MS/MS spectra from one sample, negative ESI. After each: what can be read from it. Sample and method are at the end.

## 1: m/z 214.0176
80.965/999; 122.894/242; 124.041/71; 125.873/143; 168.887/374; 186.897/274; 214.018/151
C8H8NO4S-; most likely C8H9NO4S as [M-H]-. No structure assigned. Eluted at 1.4 min. CE 30.

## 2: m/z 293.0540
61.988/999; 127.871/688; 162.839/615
The ion is C10H14ClN2O6-. This scan alone may not settle the call. Eluted at 1.4 min. CE 30.

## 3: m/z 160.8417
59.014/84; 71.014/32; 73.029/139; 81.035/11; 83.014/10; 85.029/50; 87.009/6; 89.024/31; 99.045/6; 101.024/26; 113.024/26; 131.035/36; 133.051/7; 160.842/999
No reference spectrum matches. No confident formula. Eluted at 1.4 min. CE 30.

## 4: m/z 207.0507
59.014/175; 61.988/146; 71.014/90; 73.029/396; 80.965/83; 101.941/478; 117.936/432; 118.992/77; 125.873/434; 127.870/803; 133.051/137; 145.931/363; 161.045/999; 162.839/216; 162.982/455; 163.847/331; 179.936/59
The ion is C7H11O7-. Some main peaks are unassigned, so the spectrum may be mixed. Eluted at 1.4 min. CE 30.

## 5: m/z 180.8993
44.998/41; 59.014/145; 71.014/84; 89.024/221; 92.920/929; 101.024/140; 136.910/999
Reads as inorganic or metal-containing ion. (p = 0.80). Eluted at 1.4 min. CE 30.

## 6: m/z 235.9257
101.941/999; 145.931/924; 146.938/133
Reads as inorganic or metal-containing ion. (p = 0.80). Eluted at 1.4 min. CE 30.

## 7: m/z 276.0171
186.022/999 [C7H8NO3S-]; 204.032/76 [C7H10NO4S-]; 230.012/453 [C8H8NO5S-]; 232.028/44 [C8H10NO5S-]; 248.022/363 [C8H10NO6S-]
Best ion formula, uncertain: C9H10NO7S-. (p = 0.67). Eluted at 1.4 min. CE 30.

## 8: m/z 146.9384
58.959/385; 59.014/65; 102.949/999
Reads as iron adduct ion (FeC2H3O4-). (p = 0.97). Eluted at 1.4 min. CE 30.

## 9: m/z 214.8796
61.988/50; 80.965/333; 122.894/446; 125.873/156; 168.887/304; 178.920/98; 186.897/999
Reads as inorganic or metal-containing ion. (p = 0.80). Eluted at 1.4 min. CE 30.

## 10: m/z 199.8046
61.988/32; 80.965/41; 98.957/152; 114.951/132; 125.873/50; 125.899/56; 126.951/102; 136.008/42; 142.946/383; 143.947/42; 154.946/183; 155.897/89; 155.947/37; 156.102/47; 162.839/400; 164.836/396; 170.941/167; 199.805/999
Reads as inorganic or metal-containing ion. (p = 0.80). Eluted at 1.4 min. CE 30.

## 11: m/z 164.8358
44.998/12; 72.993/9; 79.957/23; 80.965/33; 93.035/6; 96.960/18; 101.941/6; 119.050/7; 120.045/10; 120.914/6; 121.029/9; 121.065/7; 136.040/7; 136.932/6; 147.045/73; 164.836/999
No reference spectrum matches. No confident formula. Eluted at 1.4 min. CE 30.

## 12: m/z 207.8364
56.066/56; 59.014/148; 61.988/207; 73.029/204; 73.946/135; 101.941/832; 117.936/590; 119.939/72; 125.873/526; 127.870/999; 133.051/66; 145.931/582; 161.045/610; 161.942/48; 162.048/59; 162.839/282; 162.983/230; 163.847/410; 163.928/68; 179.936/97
Reads as inorganic or metal-containing ion. (p = 0.80) The spectrum may be mixed. Eluted at 1.4 min. CE 30.

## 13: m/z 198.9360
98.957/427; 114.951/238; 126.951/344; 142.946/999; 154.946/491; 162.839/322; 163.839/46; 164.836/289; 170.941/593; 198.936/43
Reads as inorganic or metal-containing ion. (p = 0.80). Eluted at 1.4 min. CE 30.

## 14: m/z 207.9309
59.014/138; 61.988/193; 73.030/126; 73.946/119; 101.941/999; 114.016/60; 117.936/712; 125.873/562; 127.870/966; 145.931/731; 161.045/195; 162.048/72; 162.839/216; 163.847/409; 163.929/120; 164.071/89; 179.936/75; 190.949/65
Reads as inorganic or metal-containing ion. (p = 0.80) The spectrum may be mixed. Eluted at 1.4 min. CE 30.

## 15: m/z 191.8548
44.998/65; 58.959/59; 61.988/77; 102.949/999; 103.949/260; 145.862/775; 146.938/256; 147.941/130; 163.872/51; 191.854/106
Reads as inorganic or metal-containing ion. (p = 0.80). Eluted at 1.5 min. CE 30.

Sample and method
Organism or sample type: Mus musculus
Acquired on: Thermo Orbitrap Exploris 120
Study design: Young mice were gavaged with sodium fluoride at low or high dose or with saline for 8 weeks to test how fluoride affects the intestinal barrier and gut microbiota. Ileal contents were profiled by untargeted metabolomics to link metabolite changes to barrier and cytoskeleton effects.
Extract: 80% methanol-water
Dose: 12 mg/kg
Material: ileal contents
Strain: C57BL/6J
Time: 8 weeks
Treatment: sodium fluoride (gavage)
Title: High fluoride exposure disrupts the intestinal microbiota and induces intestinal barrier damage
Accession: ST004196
